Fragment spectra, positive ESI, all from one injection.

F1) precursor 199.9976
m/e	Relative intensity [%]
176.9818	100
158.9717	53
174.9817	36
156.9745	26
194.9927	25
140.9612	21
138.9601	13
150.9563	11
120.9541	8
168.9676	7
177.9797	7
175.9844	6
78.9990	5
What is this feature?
Likely inorganic or metal-containing ion. Observed at 4.4 min.

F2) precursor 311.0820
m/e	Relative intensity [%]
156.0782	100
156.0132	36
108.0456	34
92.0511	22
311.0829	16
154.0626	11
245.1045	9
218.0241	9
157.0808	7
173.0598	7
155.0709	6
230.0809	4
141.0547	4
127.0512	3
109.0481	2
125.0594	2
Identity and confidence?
[M+H]+ of C12H14N4O4S, probably Sulfadimethoxine, COc1cc(NS(=O)(=O)c2ccc(N)cc2)nc(OC)n1. Observed at 4.5 min.
Ranked candidates for C12H14N4O4S [M+H]+: Sulfadimethoxine, COc1cc(NS(=O)(=O)c2ccc(N)cc2)nc(OC)n1: 79%; sulphamoprine, COc1cc(OC)nc(NS(=O)(=O)c2ccc(N)cc2)n1: 9%; Sulfadoxine, COc1ncnc(NS(=O)(=O)c2ccc(N)cc2)c1OC: 5%; not listed: 7%
Peak formulas, by exact mass: 92.0511 = C6H6N+ (piece *c1ccc(N)cc1); 108.0456 = C6H6NO+; 154.0626 = C6H8N3O2+ (piece *Nc1cc(OC)nc(OC)n1); 155.0709 = C8H11O3+; 156.0132 = C6H6NO2S+ (piece *S(=O)(=O)c1ccc(N)cc1); 156.0782 = C6H10N3O2+ (piece *Nc1cc(OC)nc(OC)n1); 218.0241 = C6H8N3O4S+ (piece *S(=O)(=O)Nc1cc(OC)nc(OC)n1); 245.1045 = C12H13N4O2+; 311.0829 = precursor

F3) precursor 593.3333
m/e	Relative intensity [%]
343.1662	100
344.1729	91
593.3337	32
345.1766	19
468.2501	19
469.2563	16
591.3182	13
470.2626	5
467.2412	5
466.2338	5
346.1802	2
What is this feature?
Likely formula C33H44N4O6 ([M+H]+, ion C33H45N4O6+). Observed at 4.6 min.
Ranked candidates for C33H44N4O6 [M+H]+: CCC1=C(C)C(=O)NC1CC1=NC(=Cc2[nH]c(CC3NC(=O)C(CC)C3C)c(C)c2CCC(=O)O)C(CCC(=O)O)=C1C (in silico): 12%; CCC=C(C)C(Cc1[nH]c(C=C2N=C(CC3NC(=O)C(C)=C3CC)C(C)=C2CCC(=O)O)c(CCC(=O)O)c1C)NC=O: 4%; not listed: 84%
Peak formulas, by exact mass: 344.1729 = C14H24N4O6+•; 466.2338 = C26H32N3O5+; 468.2501 = C26H34N3O5+; 593.3337 = precursor

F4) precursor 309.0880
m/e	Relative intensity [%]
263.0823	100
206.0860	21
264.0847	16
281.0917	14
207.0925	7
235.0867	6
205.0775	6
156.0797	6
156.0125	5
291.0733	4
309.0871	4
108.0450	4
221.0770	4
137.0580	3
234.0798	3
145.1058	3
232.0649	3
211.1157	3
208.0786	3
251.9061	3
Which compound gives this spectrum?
[M+H]+ of C17H12N2O4, probably Flazin, O=C(O)c1cc2c([nH]c3ccccc32)c(-c2ccc(CO)o2)n1. Class: Harmala alkaloids. Observed at 4.6 min.
Ranked candidates for C17H12N2O4 [M+H]+: Flazin, O=C(O)c1cc2c([nH]c3ccccc32)c(-c2ccc(CO)o2)n1: 80%; not listed: 20%
Peak formulas, by exact mass: 205.0775 = C14H9N2+; 206.0860 = C14H10N2+•; 207.0925 = C14H11N2+; 235.0867 = C15H11N2O+; 263.0823 = C16H11N2O2+; 309.0871 = precursor

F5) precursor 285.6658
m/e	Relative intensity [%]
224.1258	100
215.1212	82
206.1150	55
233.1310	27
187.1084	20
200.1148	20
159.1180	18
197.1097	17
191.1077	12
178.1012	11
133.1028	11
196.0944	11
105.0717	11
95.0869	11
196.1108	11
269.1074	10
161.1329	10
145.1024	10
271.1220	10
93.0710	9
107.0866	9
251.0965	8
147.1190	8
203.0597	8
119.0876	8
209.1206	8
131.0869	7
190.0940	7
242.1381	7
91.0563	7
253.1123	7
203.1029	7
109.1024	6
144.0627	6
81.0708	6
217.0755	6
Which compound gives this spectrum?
By mass alone: 81.0708 C6H9+. No formula scored well. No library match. Observed at 5.3 min.

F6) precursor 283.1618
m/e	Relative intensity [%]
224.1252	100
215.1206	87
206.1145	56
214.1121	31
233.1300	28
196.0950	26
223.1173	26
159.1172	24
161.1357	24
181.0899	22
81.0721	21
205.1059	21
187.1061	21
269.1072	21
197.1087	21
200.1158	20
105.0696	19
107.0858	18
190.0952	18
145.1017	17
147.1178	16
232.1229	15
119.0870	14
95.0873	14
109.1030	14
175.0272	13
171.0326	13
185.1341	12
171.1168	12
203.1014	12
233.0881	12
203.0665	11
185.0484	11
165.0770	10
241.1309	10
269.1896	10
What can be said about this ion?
No formula scored well. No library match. Observed at 5.4 min.

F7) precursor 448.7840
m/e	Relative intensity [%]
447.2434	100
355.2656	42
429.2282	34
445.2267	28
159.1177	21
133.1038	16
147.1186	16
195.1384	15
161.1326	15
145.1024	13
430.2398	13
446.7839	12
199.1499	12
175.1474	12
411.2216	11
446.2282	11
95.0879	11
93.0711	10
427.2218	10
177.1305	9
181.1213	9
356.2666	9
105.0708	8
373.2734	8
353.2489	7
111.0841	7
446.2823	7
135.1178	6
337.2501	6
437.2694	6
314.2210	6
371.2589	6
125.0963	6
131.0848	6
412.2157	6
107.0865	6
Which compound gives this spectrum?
By mass alone: 159.1177 C12H15+, 147.1186 C11H15+, 145.1024 C11H13+, 135.1178 C10H15+, 107.0865 C8H11+, 105.0708 C8H9+, 93.0711 C7H9+. No formula scored well. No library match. Observed at 5.4 min.

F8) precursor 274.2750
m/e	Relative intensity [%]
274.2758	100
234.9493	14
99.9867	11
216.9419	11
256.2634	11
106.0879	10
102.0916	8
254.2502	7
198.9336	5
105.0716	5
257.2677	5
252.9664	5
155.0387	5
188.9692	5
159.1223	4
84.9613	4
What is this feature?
Best ion formula, uncertain: C16H36NO2+. Observed at 5.7 min.

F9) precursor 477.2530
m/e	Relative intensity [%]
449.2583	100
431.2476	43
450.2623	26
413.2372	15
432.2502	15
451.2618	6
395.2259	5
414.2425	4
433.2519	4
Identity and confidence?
Mass differences fit CO to 449.2583, CH2O2 to 431.2476, CH2O2 + H2O to 413.2372. No formula scored well. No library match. Observed at 5.8 min.

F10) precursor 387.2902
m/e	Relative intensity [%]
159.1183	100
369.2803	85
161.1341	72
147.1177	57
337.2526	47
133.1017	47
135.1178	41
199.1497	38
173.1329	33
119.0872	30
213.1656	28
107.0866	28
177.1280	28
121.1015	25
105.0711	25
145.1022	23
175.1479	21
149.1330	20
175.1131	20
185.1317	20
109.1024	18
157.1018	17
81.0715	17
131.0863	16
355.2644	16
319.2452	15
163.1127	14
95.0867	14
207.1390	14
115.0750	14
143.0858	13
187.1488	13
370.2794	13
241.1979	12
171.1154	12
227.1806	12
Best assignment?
[M+H-2H2O]+ of C25H42O5; probably COC(=O)CCC(C)C1CCC2C3C(O)C(O)C4CC(O)CCC4(C)C3CCC12C or a near isomer. Observed at 5.9 min.
Ranked candidates: COC(=O)CCC(C)C1CCC2C3C(O)C(O)C4CC(O)CCC4(C)C3CCC12C as [M+H-2H2O]+: 23%; COC(=O)CCC(C)C1CCC2C3C(O)CC4(O)CC(O)CCC4(C)C3CCC12C as [M+H-2H2O]+: 8%; COC(=O)CCC(C)C1CCC2C3CC(=O)C4CC(O)CCC4(C)C3CCC12C as [M+H-H2O]+: 4%; not listed: 65%
Peak formulas, by exact mass: 81.0715 = C6H9+; 95.0867 = C7H11+; 105.0711 = C8H9+; 107.0866 = C8H11+; 109.1024 = C8H13+; 119.0872 = C9H11+; 121.1015 = C9H13+; 131.0863 = C10H11+; 133.1017 = C10H13+; 135.1178 = C10H15+; 143.0858 = C11H11+; 145.1022 = C11H13+; 147.1177 = C11H15+; 149.1330 = C11H17+; 157.1018 = C12H13+; 159.1183 = C12H15+; 161.1341 = C12H17+; 163.1127 = C11H15O+; 173.1329 = C13H17+; 175.1131 = C12H15O+; 177.1280 = C12H17O+; 187.1488 = C14H19+; 199.1497 = C15H19+; 207.1390 = C13H19O2+; 213.1656 = C16H21+; 227.1806 = C17H23+; 241.1979 = C18H25+; 319.2452 = C24H31+; 355.2644 = C24H35O2+; 369.2803 = C25H37O2+

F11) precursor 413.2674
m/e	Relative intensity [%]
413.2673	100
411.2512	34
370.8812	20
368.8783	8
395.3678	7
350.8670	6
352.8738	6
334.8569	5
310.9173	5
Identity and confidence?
Best ion formula, uncertain: C24H38NaO4+. A better scan would help confirm this. Observed at 6.2 min.

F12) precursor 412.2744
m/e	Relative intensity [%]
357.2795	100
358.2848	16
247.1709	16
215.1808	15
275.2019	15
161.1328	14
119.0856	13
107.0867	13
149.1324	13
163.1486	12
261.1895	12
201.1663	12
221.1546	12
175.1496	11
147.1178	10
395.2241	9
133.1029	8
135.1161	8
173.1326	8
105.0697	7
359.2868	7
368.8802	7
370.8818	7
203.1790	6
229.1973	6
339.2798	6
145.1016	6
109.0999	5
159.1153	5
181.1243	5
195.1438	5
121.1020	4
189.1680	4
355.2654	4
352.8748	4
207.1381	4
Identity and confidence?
By mass alone: 147.1178 C11H15+, 133.1029 C10H13+, 107.0867 C8H11+. No formula scored well. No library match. Observed at 6.4 min.

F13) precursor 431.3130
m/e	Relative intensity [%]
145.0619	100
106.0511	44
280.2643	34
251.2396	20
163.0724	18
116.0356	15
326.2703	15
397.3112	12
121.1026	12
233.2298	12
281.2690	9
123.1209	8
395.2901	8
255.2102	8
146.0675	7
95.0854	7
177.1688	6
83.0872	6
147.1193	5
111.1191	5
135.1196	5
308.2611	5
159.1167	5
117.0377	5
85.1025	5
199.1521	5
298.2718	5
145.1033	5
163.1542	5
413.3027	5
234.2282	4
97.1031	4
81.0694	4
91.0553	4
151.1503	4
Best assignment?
Tentatively N-3-hydroxy-13-methyl-hexadecanoyl glycyl-serine, CC(C)CCCCCCCCCCCC(O)CC(=O)NCC(=O)NC(CO)C(=O)O or a related isomer (C22H42N2O6, [M+H]+). Class: Carboxylic acids and derivatives. Observed at 6.9 min.
Ranked candidates for C22H42N2O6 [M+H]+: N-3-hydroxy-13-methyl-hexadecanoyl glycyl-serine, CC(C)CCCCCCCCCCCC(O)CC(=O)NCC(=O)NC(CO)C(=O)O: 63%; CCCCCCCCCCCCCCC(O)CC(=O)NCC(=O)NC(CO)C(=O)O (in silico): 4%; not listed: 33%
Peak formulas, by exact mass: 81.0694 = C6H9+; 83.0872 = C6H11+; 85.1025 = C6H13+; 91.0553 = C7H7+; 95.0854 = C7H11+; 97.1031 = C7H13+; 106.0511 = C3H8NO3+; 116.0356 = C4H6NO3+; 121.1026 = C9H13+; 145.0619 = C5H9N2O3+; 145.1033 = C11H13+; 151.1503 = C11H19+; 163.0724 = C5H11N2O4+; 233.2298 = C17H29+; 251.2396 = C17H31O+; 255.2102 = C14H27N2O2+; 280.2643 = C18H34NO+; 308.2611 = C19H34NO2+; 326.2703 = C19H36NO3+; 413.3027 = C22H41N2O5+

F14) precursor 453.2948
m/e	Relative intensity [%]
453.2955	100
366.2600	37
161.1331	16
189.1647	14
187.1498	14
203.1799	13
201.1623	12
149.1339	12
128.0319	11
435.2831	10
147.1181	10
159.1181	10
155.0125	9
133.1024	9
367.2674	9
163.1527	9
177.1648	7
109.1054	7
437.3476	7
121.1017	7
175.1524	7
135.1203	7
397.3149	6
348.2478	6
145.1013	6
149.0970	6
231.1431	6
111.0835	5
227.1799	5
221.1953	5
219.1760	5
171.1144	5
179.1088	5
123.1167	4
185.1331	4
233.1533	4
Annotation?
Composition C22H42N2NaO6+; not identified further. This ion alone may not settle the call. Observed at 6.9 min.
Peak formulas, by exact mass: 121.1017 = C9H13+; 123.1167 = C9H15+; 128.0319 = C3H7NNaO3+; 133.1024 = C10H13+; 145.1013 = C11H13+; 147.1181 = C11H15+; 149.0970 = C10H13O+; 149.1339 = C11H17+; 159.1181 = C12H15+; 161.1331 = C12H17+; 171.1144 = C8H15N2O2+; 177.1648 = C13H21+; 179.1088 = C11H15O2+; 185.1331 = C14H17+; 187.1498 = C14H19+; 189.1647 = C14H21+; 219.1760 = C15H23O+; 233.1533 = C13H22NaO2+; 435.2831 = C22H40N2NaO5+; 453.2955 = precursor

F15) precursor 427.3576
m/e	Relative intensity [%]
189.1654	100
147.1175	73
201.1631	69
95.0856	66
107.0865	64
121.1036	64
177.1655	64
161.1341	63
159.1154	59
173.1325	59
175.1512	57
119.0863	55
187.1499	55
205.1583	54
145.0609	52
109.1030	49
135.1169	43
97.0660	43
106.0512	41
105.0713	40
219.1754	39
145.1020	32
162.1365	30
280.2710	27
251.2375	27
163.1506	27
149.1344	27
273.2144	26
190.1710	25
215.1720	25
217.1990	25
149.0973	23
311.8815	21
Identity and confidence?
Best ion formula, uncertain: C29H47O2+. Observed at 6.9 min.
Peak formulas, by exact mass: 95.0856 = C7H11+; 97.0660 = C6H9O+; 105.0713 = C8H9+; 107.0865 = C8H11+; 109.1030 = C8H13+; 119.0863 = C9H11+; 135.1169 = C10H15+; 145.1020 = C11H13+; 147.1175 = C11H15+; 149.0973 = C10H13O+; 149.1344 = C11H17+; 161.1341 = C12H17+; 163.1506 = C12H19+; 177.1655 = C13H21+; 187.1499 = C14H19+; 189.1654 = C14H21+; 219.1754 = C15H23O+; 251.2375 = C17H31O+

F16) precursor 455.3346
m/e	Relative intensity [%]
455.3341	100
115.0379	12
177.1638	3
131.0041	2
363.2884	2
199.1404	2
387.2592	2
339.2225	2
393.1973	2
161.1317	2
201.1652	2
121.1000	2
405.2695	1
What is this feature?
Best ion formula, uncertain: C24H48NaO6+. Observed at 7.6 min.
Peak formulas, by exact mass: 115.0379 = C3H8NaO3+; 201.1652 = C15H21+; 363.2884 = C21H40NaO3+; 455.3341 = precursor

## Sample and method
Species: Mus musculus
MS platform: maXis
Preparation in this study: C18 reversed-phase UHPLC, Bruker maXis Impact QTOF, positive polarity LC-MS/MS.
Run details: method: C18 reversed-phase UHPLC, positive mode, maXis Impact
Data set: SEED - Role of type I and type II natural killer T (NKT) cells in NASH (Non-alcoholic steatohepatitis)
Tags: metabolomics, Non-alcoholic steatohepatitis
